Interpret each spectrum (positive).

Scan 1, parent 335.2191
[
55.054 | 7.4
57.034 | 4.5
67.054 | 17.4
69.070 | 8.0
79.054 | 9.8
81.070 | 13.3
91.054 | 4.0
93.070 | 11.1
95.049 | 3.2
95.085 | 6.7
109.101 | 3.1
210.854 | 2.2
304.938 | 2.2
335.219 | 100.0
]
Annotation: C18H32NaO4+; most likely C18H32O4 as [M+Na]+. No structure assigned. Estimated probability 0.73. CE 27.5.
Peak assignments: 335.219 C18H32NaO4+ (precursor) | 109.101 C8H13+ | 95.085 C7H11+ | 95.049 C6H7O+ | 93.070 C7H9+ | 91.054 C7H7+ | 81.070 C6H9+ | 79.054 C6H7+ | 69.070 C5H9+ | 67.054 C5H7+ | 57.034 C3H5O+ | 55.054 C4H7+

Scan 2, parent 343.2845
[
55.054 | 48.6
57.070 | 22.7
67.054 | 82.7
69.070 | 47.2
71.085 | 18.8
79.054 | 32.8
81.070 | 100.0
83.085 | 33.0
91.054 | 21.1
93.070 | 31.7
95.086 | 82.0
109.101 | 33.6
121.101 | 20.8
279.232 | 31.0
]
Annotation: C20H39O4+; most likely C20H38O4 as [M+H]+. No structure assigned. Estimated probability 0.73. CE 27.5.
Peak assignments: 279.232 C18H31O2+ (C2H8O2 lost) | 121.101 C9H13+ | 109.101 C8H13+ | 95.086 C7H11+ | 93.070 C7H9+ | 91.054 C7H7+ | 83.085 C6H11+ | 81.070 C6H9+ | 79.054 C6H7+ | 71.085 C5H11+ | 69.070 C5H9+ | 67.054 C5H7+ | 57.070 C4H9+ | 55.054 C4H7+

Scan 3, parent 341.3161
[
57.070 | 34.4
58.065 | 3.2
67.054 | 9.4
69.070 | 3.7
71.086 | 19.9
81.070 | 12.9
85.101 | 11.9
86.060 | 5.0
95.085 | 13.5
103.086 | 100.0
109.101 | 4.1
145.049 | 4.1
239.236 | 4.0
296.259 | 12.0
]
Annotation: C20H41N2O2+; most likely C20H40N2O2 as [M+H]+. No structure assigned. Estimated probability 0.84. CE 27.5.
Peak assignments: 296.259 C18H34NO2+ (C2H7N lost) | 239.236 C16H31O+ | 109.101 C8H13+ | 103.086 C4H11N2O+ | 95.085 C7H11+ | 86.060 C4H8NO+ | 85.101 C6H13+ | 81.070 C6H9+ | 71.086 C5H11+ | 67.054 C5H7+ | 57.070 C4H9+

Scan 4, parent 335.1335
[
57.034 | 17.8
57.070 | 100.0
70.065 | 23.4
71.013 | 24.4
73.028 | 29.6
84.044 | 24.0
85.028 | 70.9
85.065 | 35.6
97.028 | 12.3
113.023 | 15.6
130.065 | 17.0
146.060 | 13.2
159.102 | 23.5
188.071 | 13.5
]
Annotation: Precursor loses C6H8O6 to 159.102. Fragments with one fitting formula: 159.102 C8H15O3+, 130.065 C9H8N+, 113.023 C5H5O3+, 97.028 C5H5O2+, 85.065 C5H9O+, 85.028 C4H5O2+, 84.044 C4H6NO+, 73.028 C3H5O2+, 71.013 C3H3O2+, 70.065 C4H8N+, 57.070 C4H9+, 57.034 C3H5O+. Commonly read as 130.065 (indole methylene), 84.044 (glutamate or glutamine fragment), 70.065 (proline immonium), though other structures fit. No confident formula. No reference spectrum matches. CE 27.5.

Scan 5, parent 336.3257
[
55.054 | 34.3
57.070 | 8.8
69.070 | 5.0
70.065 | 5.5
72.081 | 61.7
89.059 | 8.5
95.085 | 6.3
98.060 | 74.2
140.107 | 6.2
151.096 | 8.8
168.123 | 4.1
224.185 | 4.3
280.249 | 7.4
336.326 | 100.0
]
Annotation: C22H42NO+; most likely C22H41NO as [M+H]+. No structure assigned. Estimated probability 0.95. CE 27.5.
Peak assignments: 336.326 C22H42NO+ (precursor) | 140.107 C8H14NO+ | 98.060 C5H8NO+ | 95.085 C7H11+ | 72.081 C4H10N+ | 70.065 C4H8N+ | 69.070 C5H9+ | 57.070 C4H9+ | 55.054 C4H7+

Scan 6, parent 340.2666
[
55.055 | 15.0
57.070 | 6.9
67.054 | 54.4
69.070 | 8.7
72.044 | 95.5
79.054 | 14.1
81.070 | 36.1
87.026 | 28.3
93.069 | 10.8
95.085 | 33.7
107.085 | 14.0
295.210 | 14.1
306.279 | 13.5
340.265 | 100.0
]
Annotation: Precursor loses H2S to 306.279. Fragments with one fitting formula: 107.085 C8H11+, 95.085 C7H11+, 93.069 C7H9+, 81.070 C6H9+, 79.054 C6H7+, 72.044 C3H6NO+, 69.070 C5H9+, 67.054 C5H7+, 57.070 C4H9+, 55.055 C4H7+. Ranked ion formulas (unconfirmed): C20H38NOS+ (score 0.42, explains 91%). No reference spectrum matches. CE 27.5.

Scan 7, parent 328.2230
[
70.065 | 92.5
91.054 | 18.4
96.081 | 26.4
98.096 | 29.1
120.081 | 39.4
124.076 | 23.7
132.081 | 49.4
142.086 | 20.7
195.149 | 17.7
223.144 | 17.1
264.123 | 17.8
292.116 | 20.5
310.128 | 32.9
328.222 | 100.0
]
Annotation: Tentative composition C16H30N3O4+. Estimated probability 0.55. CE 27.5.
Peak assignments: 328.222 C16H30N3O4+ (precursor) | 223.144 C12H19N2O2+ | 195.149 C11H19N2O+ | 142.086 C7H12NO2+ | 132.081 C9H10N+ | 124.076 C7H10NO+ | 120.081 C8H10N+ | 98.096 C6H12N+ | 96.081 C6H10N+ | 91.054 C7H7+ | 70.065 C4H8N+

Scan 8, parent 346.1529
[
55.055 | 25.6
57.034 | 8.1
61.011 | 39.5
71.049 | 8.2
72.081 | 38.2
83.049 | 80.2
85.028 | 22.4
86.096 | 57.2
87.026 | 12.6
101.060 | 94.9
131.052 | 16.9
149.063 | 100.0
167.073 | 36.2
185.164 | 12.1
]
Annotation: Fragments with one fitting formula: 101.060 C5H9O2+, 86.096 C5H12N+, 85.028 C4H5O2+, 83.049 C5H7O+, 72.081 C4H10N+, 71.049 C4H7O+, 57.034 C3H5O+, 55.055 C4H7+. Commonly read as 86.096 (leucine or isoleucine immonium), though other structures fit. Ranked ion formulas (unconfirmed): C12H28NO8S+ (score 0.11, explains 91%). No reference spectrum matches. CE 27.5.

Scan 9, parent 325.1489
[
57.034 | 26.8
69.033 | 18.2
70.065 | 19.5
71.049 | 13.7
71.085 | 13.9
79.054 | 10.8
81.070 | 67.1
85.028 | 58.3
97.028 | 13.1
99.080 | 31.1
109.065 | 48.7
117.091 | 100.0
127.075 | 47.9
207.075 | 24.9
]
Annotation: Fragments with one fitting formula: 127.075 C7H11O2+, 117.091 C6H13O2+, 109.065 C7H9O+, 99.080 C6H11O+, 97.028 C5H5O2+, 85.028 C4H5O2+, 81.070 C6H9+, 79.054 C6H7+, 71.085 C5H11+, 71.049 C4H7O+, 70.065 C4H8N+, 69.033 C4H5O+, 57.034 C3H5O+. Commonly read as 70.065 (proline immonium), though other structures fit. No confident formula. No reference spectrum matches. CE 27.5.

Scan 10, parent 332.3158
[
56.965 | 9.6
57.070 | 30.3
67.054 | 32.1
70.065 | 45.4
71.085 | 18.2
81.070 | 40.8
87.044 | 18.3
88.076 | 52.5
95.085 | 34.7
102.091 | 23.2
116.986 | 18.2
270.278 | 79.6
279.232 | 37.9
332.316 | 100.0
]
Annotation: Tentative composition C19H42NO3+. Estimated probability 0.75. CE 27.5.
Peak assignments: 332.316 C19H42NO3+ (precursor) | 270.278 C17H36NO+ (C2H6O2 lost) | 95.085 C7H11+ | 87.044 C4H7O2+ | 81.070 C6H9+ | 71.085 C5H11+ | 67.054 C5H7+ | 57.070 C4H9+

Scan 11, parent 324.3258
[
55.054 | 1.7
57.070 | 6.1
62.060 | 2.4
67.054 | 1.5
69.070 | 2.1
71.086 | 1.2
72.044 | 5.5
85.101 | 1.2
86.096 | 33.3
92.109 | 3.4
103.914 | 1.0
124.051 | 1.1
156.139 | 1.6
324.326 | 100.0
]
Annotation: Tentatively 1-piperidin-1-ylhexadecan-1-one, CCCCCCCCCCCCCCCC(=O)N1CCCCC1 or a related isomer (C21H41NO, [M+H]+). Estimated probability 0.63. CE 27.5.
Possible structures for C21H41NO [M+H]+ (probability): 1-piperidin-1-ylhexadecan-1-one, CCCCCCCCCCCCCCCC(=O)N1CCCCC1: 0.63 | something else: 0.37
Peak assignments: 324.326 C21H42NO+ (precursor) | 156.139 C9H18NO+ | 86.096 C5H12N+ | 72.044 C3H6NO+ | 69.070 C5H9+ | 67.054 C5H7+ | 62.060 C2H8NO+ | 57.070 C4H9+ | 55.054 C4H7+

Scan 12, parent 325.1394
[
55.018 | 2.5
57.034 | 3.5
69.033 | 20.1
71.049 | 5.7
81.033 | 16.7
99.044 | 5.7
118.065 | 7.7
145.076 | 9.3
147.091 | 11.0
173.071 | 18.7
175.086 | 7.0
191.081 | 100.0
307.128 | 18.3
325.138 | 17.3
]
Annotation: [M+H]+ of C15H20N2O6, probably Quinoxalinedione + 2Methyl +, Cc1cc2[nH]c(=O)c(=O)n(CC(O)C(O)C(O)CO)c2cc1C. Estimated probability 0.75. CE 27.5.
Possible structures for C15H20N2O6 [M+H]+ (probability): Quinoxalinedione + 2Methyl +, Cc1cc2[nH]c(=O)c(=O)n(CC(O)C(O)C(O)CO)c2cc1C: 0.75 | something else: 0.25
Peak assignments: 325.138 C15H21N2O6+ (precursor) | 307.128 C15H19N2O5+ (H2O lost) | 191.081 C10H11N2O2+ from *n1c(=O)c(=O)[nH]c2cc(C)c(C)cc21 | 175.086 C10H11N2O+ | 173.071 C10H9N2O+ | 147.091 C9H11N2+ | 145.076 C9H9N2+ | 118.065 C8H8N+ | 99.044 C5H7O2+ | 81.033 C5H5O+ | 71.049 C4H7O+ | 69.033 C4H5O+

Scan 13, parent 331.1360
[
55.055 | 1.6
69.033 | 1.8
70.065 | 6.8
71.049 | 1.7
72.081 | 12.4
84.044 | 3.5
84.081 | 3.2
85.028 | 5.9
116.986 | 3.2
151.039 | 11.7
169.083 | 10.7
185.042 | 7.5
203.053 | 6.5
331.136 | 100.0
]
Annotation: Precursor loses C6H10O5 to 169.083. Fragments with one fitting formula: 85.028 C4H5O2+, 84.081 C5H10N+, 84.044 C4H6NO+, 72.081 C4H10N+, 71.049 C4H7O+, 70.065 C4H8N+, 69.033 C4H5O+, 55.055 C4H7+. Commonly read as 84.081 (lysine or pipecolate immonium), 84.044 (glutamate or glutamine fragment), 70.065 (proline immonium), though other structures fit. No confident formula. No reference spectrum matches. CE 27.5.

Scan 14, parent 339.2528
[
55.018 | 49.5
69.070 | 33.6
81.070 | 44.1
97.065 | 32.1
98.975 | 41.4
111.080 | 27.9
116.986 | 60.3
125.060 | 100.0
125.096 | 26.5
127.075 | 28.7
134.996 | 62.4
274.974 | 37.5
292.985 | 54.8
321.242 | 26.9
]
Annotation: C20H35O4+; most likely C20H34O4 as [M+H]+. No structure assigned. Estimated probability 0.82. CE 27.5.
Peak assignments: 321.242 C20H33O3+ (H2O lost) | 127.075 C7H11O2+ | 125.096 C8H13O+ | 125.060 C7H9O2+ | 111.080 C7H11O+ | 97.065 C6H9O+ | 81.070 C6H9+ | 69.070 C5H9+ | 55.018 C3H3O+

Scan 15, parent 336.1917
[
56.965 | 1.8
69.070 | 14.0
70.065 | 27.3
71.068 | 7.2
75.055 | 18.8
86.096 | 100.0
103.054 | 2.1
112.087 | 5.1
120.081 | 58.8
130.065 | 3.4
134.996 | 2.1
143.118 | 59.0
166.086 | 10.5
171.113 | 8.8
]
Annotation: Tentatively Gly-Leu-Phe, CC(C)CC(NC(=O)CN)C(=O)NC(Cc1ccccc1)C(=O)O or a related isomer (C17H25N3O4, [M+H]+). Estimated probability 0.52. CE 27.5.
Possible structures for C17H25N3O4 [M+H]+ (probability): Gly-Ile-Phe, CCC(C)C(NC(=O)CN)C(=O)NC(Cc1ccccc1)C(=O)O: 0.22 | Gly-Leu-Phe, CC(C)CC(NC(=O)CN)C(=O)NC(Cc1ccccc1)C(=O)O: 0.19 | something else: 0.59
Peak assignments: 171.113 C8H15N2O2+ | 166.086 C9H12NO2+ | 143.118 C7H15N2O+ | 120.081 C8H10N+ | 112.087 C5H10N3+ | 86.096 C5H12N+ | 75.055 C2H7N2O+ | 70.065 C4H8N+ | 69.070 C5H9+

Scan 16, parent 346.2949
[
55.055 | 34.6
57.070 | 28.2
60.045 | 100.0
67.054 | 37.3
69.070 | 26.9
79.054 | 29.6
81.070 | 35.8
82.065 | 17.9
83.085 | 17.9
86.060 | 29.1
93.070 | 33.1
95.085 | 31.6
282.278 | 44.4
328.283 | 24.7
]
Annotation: Tentatively N-[(2S,3S,4R)-1,3,4-trihydroxyoctadecan-2-yl]formamide, CCCCCCCCCCCCCCC(O)C(O)C(CO)NC=O or a related isomer (C19H39NO4, [M+H]+). Estimated probability 0.50. CE 27.5.
Possible structures for C19H39NO4 [M+H]+ (probability): N-[(2S,3S,4R)-1,3,4-trihydroxyoctadecan-2-yl]formamide, CCCCCCCCCCCCCCC(O)C(O)C(CO)NC=O: 0.11 | something else: 0.89
Peak assignments: 328.283 C19H38NO3+ (H2O lost) | 282.278 C18H36NO+ (CH2O2 + H2O lost) | 95.085 C7H11+ | 93.070 C7H9+ | 86.060 C4H8NO+ | 83.085 C6H11+ | 82.065 C5H8N+ | 81.070 C6H9+ | 79.054 C6H7+ | 69.070 C5H9+ | 67.054 C5H7+ | 60.045 C2H6NO+ | 57.070 C4H9+ | 55.055 C4H7+

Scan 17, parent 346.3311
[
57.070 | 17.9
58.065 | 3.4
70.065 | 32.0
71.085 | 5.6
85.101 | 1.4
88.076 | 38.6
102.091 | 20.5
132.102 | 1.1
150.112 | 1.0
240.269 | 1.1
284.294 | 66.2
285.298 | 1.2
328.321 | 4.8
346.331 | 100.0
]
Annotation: Tentatively 2-[2-(2-hydroxyethoxy)ethyl-tetradecylamino]ethanol, CCCCCCCCCCCCCCN(CCO)CCOCCO or a related isomer (C20H43NO3, [M+H]+). Estimated probability 0.54. CE 27.5.
Possible structures for C20H43NO3 [M+H]+ (probability): 2-[2-(2-hydroxyethoxy)ethyl-tetradecylamino]ethanol, CCCCCCCCCCCCCCN(CCO)CCOCCO: 0.54 | something else: 0.46
Peak assignments: 346.331 C20H44NO3+ (precursor) | 328.321 C20H42NO2+ (H2O lost) | 284.294 C18H38NO+ (C2H6O2 lost) | 102.091 C5H12NO+ | 88.076 C4H10NO+ | 71.085 C5H11+ | 70.065 C4H8N+ | 58.065 C3H8N+ | 57.070 C4H9+

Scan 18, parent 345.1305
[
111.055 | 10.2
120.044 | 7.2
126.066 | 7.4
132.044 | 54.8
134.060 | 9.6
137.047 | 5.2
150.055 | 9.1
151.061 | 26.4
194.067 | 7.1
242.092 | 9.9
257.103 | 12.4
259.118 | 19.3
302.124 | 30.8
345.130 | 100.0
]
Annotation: Precursor loses HNCO to 302.124. Ranked ion formulas (unconfirmed): C15H17N6O4+ (score 0.79, explains 100%). Top candidate: [M+H]+ of C15H16N6O4. Assuming C15H17N6O4+: main product ions: 302.124 C14H16N5O3+, 259.118 C13H15N4O2+, 257.103 C13H13N4O2+, 242.092 C13H12N3O2+, 194.067 C7H8N5O2+, 151.061 C6H7N4O+, 150.055 C8H8NO2+, 134.060 C8H8NO+, 132.044 C8H6NO+, 126.066 C5H8N3O+, 120.044 C7H6NO+, 111.055 C5H7N2O+. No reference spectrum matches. CE 27.5.

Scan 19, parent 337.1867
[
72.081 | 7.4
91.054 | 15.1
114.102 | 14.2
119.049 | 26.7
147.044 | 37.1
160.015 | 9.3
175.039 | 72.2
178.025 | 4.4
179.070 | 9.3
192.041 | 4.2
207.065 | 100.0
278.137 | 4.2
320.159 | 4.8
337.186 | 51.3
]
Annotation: [M+H]+ of C16H24N4O4, probably Sinapoylagmatine, COc1cc(C=CC(=O)NCCCCN=C(N)N)cc(OC)c1O. Estimated probability 0.72. CE 27.5.
Possible structures for C16H24N4O4 [M+H]+ (probability): Sinapoylagmatine, COc1cc(C=CC(=O)NCCCCN=C(N)N)cc(OC)c1O: 0.72 | something else: 0.28
Peak assignments: 337.186 C16H25N4O4+ (precursor) | 278.137 C15H20NO4+ from *CCCCNC(=O)C=Cc1cc(OC)c(O)c(OC)c1 | 207.065 C11H11O4+ from *C(=O)C=Cc1cc(OC)c(O)c(OC)c1 | 179.070 C10H11O3+ from *C=Cc1cc(OC)c(O)c(OC)c1 | 178.025 C7H4N3O3+ | 175.039 C10H7O3+ | 147.044 C9H7O2+ coumaroyl acylium | 119.049 C8H7O+ | 114.102 C5H12N3+ from *CCCCN=C(N)N | 91.054 C7H7+ benzyl/tropylium | 72.081 C4H10N+

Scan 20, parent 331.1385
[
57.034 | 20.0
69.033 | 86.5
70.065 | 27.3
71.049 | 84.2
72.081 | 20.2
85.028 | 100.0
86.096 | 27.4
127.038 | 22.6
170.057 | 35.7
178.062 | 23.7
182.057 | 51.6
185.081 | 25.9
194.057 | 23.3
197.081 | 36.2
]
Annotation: Precursor loses C6H10O4 to 185.081. Fragments with one fitting formula: 127.038 C6H7O3+, 86.096 C5H12N+, 85.028 C4H5O2+, 72.081 C4H10N+, 71.049 C4H7O+, 70.065 C4H8N+, 69.033 C4H5O+, 57.034 C3H5O+. Commonly read as 86.096 (leucine or isoleucine immonium), 70.065 (proline immonium), though other structures fit. No confident formula. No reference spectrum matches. CE 27.5.

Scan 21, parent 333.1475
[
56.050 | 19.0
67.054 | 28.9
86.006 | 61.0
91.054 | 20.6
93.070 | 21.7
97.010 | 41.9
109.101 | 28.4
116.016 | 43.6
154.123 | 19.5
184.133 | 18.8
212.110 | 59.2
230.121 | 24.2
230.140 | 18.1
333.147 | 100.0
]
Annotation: Tentative composition C14H25N2O5S+. Estimated probability 0.84. CE 27.5.
Peak assignments: 333.147 C14H25N2O5S+ (precursor) | 230.121 C11H20NO2S+ | 212.110 C11H18NOS+ | 184.133 C10H18NO2+ | 154.123 C9H16NO+ | 116.016 C4H6NOS+ | 109.101 C8H13+ | 97.010 C5H5S+ | 93.070 C7H9+ | 91.054 C7H7+ | 86.006 C3H4NS+ | 67.054 C5H7+ | 56.050 C3H6N+

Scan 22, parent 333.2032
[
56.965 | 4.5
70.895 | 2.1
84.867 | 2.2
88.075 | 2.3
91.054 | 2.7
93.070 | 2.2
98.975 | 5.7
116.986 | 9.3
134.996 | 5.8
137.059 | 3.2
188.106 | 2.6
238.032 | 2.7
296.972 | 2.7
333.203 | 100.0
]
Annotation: Fragments with one fitting formula: 93.070 C7H9+, 91.054 C7H7+, 88.075 C4H10NO+. Commonly read as 91.054 (benzyl or tropylium), though other structures fit. No confident formula. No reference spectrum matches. CE 27.5.

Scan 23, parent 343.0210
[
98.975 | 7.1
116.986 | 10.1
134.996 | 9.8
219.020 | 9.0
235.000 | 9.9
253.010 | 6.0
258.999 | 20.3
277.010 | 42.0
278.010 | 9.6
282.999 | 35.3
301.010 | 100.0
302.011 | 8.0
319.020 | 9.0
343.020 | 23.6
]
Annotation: Reads as metal adduct ion. Estimated probability 0.54. CE 27.5.

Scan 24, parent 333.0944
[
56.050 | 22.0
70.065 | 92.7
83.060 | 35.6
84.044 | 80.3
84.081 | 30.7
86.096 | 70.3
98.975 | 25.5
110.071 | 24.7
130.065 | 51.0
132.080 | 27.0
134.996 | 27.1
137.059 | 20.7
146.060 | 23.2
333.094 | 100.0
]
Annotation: Fragments with one fitting formula: 132.080 C9H10N+, 130.065 C9H8N+, 110.071 C5H8N3+, 86.096 C5H12N+, 84.081 C5H10N+, 84.044 C4H6NO+, 83.060 C4H7N2+, 70.065 C4H8N+, 56.050 C3H6N+. Commonly read as 130.065 (indole methylene), 110.071 (histidine immonium), 86.096 (leucine or isoleucine immonium), though other structures fit. Ranked ion formulas (unconfirmed): C13H13N6O5+ (score 0.22, explains 74%). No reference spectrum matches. CE 27.5.

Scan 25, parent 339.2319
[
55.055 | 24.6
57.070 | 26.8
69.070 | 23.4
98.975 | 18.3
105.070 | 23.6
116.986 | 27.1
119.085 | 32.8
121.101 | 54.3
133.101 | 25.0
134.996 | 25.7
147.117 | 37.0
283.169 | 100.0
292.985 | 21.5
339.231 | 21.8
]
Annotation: Precursor loses C4H8 to 283.169. Ranked ion formulas (unconfirmed): C23H31O2+ (score 0.52, explains 76%). Assuming C23H31O2+: fragment formulas: 283.169 C19H23O2+, 147.117 C11H15+, 133.101 C10H13+, 121.101 C9H13+, 119.085 C9H11+, 105.070 C8H9+, 69.070 C5H9+, 57.070 C4H9+, 55.055 C4H7+. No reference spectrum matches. CE 27.5.

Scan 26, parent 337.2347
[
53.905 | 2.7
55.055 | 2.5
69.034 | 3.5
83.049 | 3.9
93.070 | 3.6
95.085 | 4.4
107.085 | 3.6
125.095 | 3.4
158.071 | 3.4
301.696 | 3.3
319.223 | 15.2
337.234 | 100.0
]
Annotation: Tentative composition C18H34NaO4+. Estimated probability 0.63. CE 27.5.
Peak assignments: 337.234 C18H34NaO4+ (precursor) | 319.223 C18H32NaO3+ (H2O lost) | 125.095 C8H13O+ | 107.085 C8H11+ | 95.085 C7H11+ | 93.070 C7H9+ | 83.049 C5H7O+ | 69.034 C4H5O+ | 55.055 C4H7+

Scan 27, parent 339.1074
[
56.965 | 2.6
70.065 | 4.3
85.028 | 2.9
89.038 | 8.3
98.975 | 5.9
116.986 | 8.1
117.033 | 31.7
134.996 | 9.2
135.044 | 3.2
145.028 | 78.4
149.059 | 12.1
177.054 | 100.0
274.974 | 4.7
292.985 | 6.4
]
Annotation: Tentatively HY-N2723, COc1cc(C=CC(=O)OCC2OC(O)C(O)C(O)C2O)ccc1O or a related isomer (C16H20O9, [M+H-H2O]+). Estimated probability 0.50. CE 27.5.
Possible structures for C16H20O9 [M+H-H2O]+ (probability): HY-N2723, COc1cc(C=CC(=O)OCC2OC(O)C(O)C(O)C2O)ccc1O: 0.19 | Feruloyl Hexoside, COc1cc(C=CC(=O)OC2OC(CO)C(O)C(O)C2O)ccc1O: 0.14 | something else: 0.67
Peak assignments: 177.054 C10H9O3+ | 149.059 C9H9O2+ | 145.028 C9H5O2+ | 117.033 C8H5O+ | 89.038 C7H5+

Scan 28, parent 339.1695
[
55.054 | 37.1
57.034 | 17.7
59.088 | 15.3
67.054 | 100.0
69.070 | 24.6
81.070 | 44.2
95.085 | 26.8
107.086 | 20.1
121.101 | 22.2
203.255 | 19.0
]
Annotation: Fragments with one fitting formula: 121.101 C9H13+, 107.086 C8H11+, 95.085 C7H11+, 81.070 C6H9+, 69.070 C5H9+, 67.054 C5H7+, 57.034 C3H5O+, 55.054 C4H7+. Ranked ion formulas (unconfirmed): C20H23N2O3+ (score 0.44, explains 85%); C16H29NaO4P+ (score 0.12, explains 85%). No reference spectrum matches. CE 27.5.

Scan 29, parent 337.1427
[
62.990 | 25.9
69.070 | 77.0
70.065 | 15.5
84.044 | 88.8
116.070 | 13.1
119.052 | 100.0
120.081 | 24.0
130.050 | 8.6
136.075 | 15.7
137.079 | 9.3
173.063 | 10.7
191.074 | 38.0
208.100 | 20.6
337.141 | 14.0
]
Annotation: Precursor loses C5H7NO3 to 208.100. Ranked ion formulas (unconfirmed): C13H25N2O6S+ (score 0.60, explains 94%). Top candidate: [M+H]+ of C13H24N2O6S. Assuming C13H25N2O6S+: fragments: 208.100 C8H18NO3S+, 191.074 C8H15O3S+, 173.063 C8H13O2S+, 136.075 C8H10NO+, 130.050 C5H8NO3+, 120.081 C8H10N+, 119.052 C5H11OS+, 116.070 C5H10NO2+, 84.044 C4H6NO+, 70.065 C4H8N+, 69.070 C5H9+, 62.990 CH3OS+. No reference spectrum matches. CE 27.5.

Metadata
Organism listed for the study: Triticum aestivum
Instrument: Q Exactive
Dataset: Reference metabolome of Triticum aestivum, several tissues, redundant spectra removed
